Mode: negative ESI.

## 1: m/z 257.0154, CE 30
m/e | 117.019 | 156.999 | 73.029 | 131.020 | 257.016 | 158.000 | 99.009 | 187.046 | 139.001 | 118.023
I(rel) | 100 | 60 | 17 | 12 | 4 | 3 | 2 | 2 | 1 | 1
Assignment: Candidate ion formulas, none certain: C7H13O6S2- 0.15. The spectrum may be mixed. Observed at 1.0 min.

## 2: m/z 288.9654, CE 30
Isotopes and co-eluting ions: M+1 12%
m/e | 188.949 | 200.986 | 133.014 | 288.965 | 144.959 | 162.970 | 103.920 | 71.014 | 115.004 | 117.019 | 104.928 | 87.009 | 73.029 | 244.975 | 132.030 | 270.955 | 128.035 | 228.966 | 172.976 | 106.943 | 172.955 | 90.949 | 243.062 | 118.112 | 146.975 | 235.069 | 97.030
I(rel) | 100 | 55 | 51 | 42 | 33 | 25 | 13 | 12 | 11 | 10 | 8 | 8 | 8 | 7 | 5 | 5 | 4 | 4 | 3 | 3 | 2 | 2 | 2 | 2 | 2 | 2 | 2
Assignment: Reads as inorganic or metal-containing ion. Observed at 1.0 min.

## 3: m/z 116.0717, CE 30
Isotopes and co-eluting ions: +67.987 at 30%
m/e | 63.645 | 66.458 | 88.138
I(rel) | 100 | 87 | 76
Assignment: Composition C5H10NO2-; not identified further. A better scan would help confirm this. Some main peaks are unassigned, so the spectrum may be mixed. Observed at 1.0 min.

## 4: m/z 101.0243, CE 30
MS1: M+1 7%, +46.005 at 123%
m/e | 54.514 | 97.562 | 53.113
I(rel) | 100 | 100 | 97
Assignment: Composition C4H5O3-; not identified further. A better scan would help confirm this. Some main peaks are unassigned, so the spectrum may be mixed. Observed at 1.0 min.

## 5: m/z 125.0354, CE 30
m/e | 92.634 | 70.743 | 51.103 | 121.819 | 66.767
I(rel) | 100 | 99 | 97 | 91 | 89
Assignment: Ion formula probably C5H5N2O2-. A better scan would help confirm this. Some main peaks are unassigned, so the spectrum may be mixed. The spectrum may be mixed. Observed at 1.0 min.

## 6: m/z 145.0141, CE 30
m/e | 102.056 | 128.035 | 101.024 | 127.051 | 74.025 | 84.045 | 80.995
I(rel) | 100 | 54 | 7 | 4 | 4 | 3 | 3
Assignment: Ion formula probably C5H5O5-. Another ion of the same compound would help confirm this. Some main peaks are unassigned, so the spectrum may be mixed. The spectrum may be mixed. Observed at 1.0 min.

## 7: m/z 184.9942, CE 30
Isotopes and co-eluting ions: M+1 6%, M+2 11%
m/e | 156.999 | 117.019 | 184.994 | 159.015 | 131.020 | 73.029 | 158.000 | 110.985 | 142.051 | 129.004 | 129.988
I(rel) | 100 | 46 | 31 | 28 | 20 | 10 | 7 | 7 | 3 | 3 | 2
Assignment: Neutral losses: CO to 156.999. Observed at 1.0 min.

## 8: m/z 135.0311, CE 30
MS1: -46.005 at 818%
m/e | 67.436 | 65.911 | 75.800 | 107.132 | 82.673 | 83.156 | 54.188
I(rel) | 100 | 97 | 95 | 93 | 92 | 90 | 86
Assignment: Composition C5H3N4O-; not identified further. A better scan would help confirm this. Some main peaks are unassigned, so the spectrum may be mixed. Observed at 1.0 min.

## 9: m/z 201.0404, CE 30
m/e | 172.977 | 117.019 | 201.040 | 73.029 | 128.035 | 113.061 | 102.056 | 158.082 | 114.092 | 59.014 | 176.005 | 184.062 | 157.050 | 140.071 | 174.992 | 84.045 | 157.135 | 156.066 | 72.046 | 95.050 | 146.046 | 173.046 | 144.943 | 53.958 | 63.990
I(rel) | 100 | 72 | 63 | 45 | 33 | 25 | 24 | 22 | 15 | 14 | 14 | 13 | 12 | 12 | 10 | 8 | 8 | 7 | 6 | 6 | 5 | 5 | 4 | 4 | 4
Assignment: Ion formula probably C8H9O6-. The spectrum may be mixed. Observed at 1.0 min.

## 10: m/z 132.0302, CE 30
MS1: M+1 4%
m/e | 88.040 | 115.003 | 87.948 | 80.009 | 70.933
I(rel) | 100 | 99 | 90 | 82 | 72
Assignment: Tentatively Aspartic acid, NC(CC(=O)O)C(=O)O (C4H7NO4, [M-H]-). Some main peaks are unassigned, so the spectrum may be mixed. Observed at 1.0 min.

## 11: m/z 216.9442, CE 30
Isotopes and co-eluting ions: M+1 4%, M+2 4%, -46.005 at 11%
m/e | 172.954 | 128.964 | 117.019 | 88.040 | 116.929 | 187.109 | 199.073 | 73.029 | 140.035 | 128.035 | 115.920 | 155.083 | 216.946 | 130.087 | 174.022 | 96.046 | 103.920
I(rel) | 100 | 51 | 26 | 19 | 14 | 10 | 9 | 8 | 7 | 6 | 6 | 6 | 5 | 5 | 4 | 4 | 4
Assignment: Reads as inorganic or metal-containing ion. Observed at 1.0 min.

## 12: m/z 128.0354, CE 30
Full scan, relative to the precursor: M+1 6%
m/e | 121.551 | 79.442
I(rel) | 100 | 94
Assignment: Composition C5H6NO3-; not identified further. A better scan would help confirm this. Some main peaks are unassigned, so the spectrum may be mixed. Observed at 1.0 min.

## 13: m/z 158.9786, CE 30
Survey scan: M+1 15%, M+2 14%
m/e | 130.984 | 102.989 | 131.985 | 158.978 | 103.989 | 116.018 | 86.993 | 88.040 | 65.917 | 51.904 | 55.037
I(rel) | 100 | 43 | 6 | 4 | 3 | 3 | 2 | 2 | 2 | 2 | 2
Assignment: Reads as magnesium adduct ion (MgC3H3O6-). Observed at 1.1 min.

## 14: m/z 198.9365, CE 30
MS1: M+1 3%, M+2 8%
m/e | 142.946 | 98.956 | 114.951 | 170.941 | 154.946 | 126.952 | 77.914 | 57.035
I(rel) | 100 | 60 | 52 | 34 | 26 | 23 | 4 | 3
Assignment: Reads as inorganic or metal-containing ion. Observed at 1.1 min.

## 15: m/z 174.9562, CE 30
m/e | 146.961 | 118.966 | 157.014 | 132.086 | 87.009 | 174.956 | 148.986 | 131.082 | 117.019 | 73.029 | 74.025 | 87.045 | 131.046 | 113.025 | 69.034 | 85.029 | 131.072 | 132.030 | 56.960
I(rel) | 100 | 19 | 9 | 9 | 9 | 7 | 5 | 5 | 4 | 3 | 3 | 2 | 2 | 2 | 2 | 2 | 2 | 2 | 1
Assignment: Reads as inorganic or metal-containing ion. Observed at 1.1 min.

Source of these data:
Mass spectrometer: Thermo Scientific Q Exactive Plus
Accession: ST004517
